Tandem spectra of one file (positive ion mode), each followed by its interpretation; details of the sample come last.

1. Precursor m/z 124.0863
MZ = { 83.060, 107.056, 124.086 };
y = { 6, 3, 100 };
annotation = ["C4H7N2+ (loss of C2H3N)", "", "precursor"]
-> Ion formula C6H10N3+; adduct and structure open. A better scan would help confirm this. RT = 7.2 min

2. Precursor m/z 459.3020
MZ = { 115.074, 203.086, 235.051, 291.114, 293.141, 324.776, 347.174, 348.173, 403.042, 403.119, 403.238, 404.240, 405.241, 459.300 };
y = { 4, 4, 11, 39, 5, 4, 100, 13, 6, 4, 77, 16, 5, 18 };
annotation = ["", "C16H11+", "C12H12O3P+", "C16H20O3P+", "", "", "C20H28O3P+", "", "", "", "C24H36O3P+ (loss of C4H8)", "", "", ""]
-> Likely formula C28H43O3P ([M+H]+, ion C28H44O3P+). A better scan would help confirm this. RT = 7.3 min.
Ranked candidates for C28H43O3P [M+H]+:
40% bis(2,4-ditert-butylphenyl) hydrogen phosphite, CC(C)(C)c1ccc(OP(O)Oc2ccc(C(C)(C)C)cc2C(C)(C)C)c(C(C)(C)C)c1
3% bis(3,5-ditert-butylphenyl) hydrogen phosphite, CC(C)(C)c1cc(OP(O)Oc2cc(C(C)(C)C)cc(C(C)(C)C)c2)cc(C(C)(C)C)c1
3% bis(3,4-ditert-butylphenyl) hydrogen phosphite, CC(C)(C)c1ccc(OP(O)Oc2ccc(C(C)(C)C)c(C(C)(C)C)c2)cc1C(C)(C)C
54% other

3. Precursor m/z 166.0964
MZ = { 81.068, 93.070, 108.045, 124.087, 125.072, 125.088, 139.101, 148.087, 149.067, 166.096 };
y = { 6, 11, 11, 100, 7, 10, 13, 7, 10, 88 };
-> Ranked ion formulas (unconfirmed): C8H12N3O+ 0.86. Top candidate: [M+H]+ of C8H11N3O. Under C8H12N3O+: fragment formulas: 148.087 C8H10N3+, 124.087 C6H10N3+, 93.070 C7H9+. RT = 7.5 min

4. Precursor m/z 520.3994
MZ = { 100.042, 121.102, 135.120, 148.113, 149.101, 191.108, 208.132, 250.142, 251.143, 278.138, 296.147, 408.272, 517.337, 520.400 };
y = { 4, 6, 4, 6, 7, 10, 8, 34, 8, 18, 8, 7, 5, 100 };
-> Best ion formula, uncertain: C31H54NO5+. RT = 7.5 min

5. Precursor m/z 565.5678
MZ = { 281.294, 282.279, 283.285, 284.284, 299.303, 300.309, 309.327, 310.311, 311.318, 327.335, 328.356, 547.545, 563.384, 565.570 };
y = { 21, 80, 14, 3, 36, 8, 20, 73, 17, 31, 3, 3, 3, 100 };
annotation = ["C18H37N2+", "C18H36NO+", "", "", "", "", "C20H41N2+", "C20H40NO+", "", "C20H43N2O+", "C21H46NO+", "", "", "precursor"]
-> [M+H]+ of C36H72N2O2; probably N-[2-(hexadecanoylamino)ethyl]octadecanamide, CCCCCCCCCCCCCCCCCC(=O)NCCNC(=O)CCCCCCCCCCCCCCC or a near isomer. RT = 7.6 min.
Ranked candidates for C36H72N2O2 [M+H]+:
72% N-[2-(hexadecanoylamino)ethyl]octadecanamide, CCCCCCCCCCCCCCCCCC(=O)NCCNC(=O)CCCCCCCCCCCCCCC
28% other

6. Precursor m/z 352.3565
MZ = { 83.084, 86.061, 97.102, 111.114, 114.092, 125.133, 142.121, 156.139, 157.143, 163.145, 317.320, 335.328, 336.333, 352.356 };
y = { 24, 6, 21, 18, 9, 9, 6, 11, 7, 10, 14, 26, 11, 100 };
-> Best ion formula, uncertain: C23H46NO+. RT = 7.7 min

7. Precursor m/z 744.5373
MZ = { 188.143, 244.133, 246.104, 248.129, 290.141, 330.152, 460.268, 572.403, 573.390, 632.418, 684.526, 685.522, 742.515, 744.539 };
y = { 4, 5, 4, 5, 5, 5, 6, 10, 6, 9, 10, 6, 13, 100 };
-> Unknown. RT = 8.1 min

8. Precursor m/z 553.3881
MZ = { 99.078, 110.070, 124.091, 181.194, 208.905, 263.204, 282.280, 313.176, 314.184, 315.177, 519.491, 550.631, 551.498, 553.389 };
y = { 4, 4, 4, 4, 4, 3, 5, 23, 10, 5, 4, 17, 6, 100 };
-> Best ion formula, uncertain: C30H58NaO5S+. This ion alone may not settle the call. RT = 8.6 min

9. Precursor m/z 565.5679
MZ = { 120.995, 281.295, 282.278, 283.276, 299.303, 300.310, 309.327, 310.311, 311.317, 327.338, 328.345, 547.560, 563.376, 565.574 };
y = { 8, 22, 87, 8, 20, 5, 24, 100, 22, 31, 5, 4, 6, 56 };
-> Ranked ion formulas (unconfirmed): C36H73N2O2+ 0.70. Top candidate: [M+H]+ of C36H72N2O2. Under C36H73N2O2+: assigned ions: 327.338 C20H43N2O+, 310.311 C20H40NO+, 309.327 C20H41N2+, 282.278 C18H36NO+, 281.295 C18H37N2+. RT = 8.6 min

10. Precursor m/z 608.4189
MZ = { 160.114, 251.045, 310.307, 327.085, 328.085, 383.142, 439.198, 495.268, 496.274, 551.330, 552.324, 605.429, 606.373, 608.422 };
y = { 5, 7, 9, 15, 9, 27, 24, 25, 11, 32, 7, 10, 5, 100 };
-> Best ion formula, uncertain: C36H60NNaO3P+. This ion alone may not settle the call. RT = 8.7 min

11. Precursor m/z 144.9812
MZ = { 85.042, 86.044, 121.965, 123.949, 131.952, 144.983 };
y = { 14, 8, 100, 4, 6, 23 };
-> Best ion formula, uncertain: C2H7ClO3P+. Some main peaks are unassigned, so the spectrum may be mixed. RT = 9.1 min

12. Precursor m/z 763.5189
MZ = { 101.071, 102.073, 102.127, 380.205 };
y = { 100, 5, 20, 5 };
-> Unknown. RT = 9.3 min

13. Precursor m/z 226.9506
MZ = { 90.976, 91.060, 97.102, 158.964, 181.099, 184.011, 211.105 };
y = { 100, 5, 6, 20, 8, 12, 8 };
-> Likely inorganic or metal-containing ion. A better scan would help confirm this. RT = 9.6 min

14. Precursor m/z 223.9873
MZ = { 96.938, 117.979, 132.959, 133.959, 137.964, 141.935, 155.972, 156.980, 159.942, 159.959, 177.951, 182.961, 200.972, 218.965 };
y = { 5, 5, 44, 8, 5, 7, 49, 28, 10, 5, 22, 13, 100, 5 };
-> Likely inorganic or metal-containing ion. RT = 10.1 min

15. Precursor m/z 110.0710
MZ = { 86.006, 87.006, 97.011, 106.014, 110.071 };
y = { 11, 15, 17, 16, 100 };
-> Best ion formula, uncertain: C5H8N3+. RT = 10.1 min

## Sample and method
MS platform: maXis
Run type: blank
Method: RP C18 LC-MS/MS positive, maXis qTOF
Study: AMG 500 antibiotics 09222016
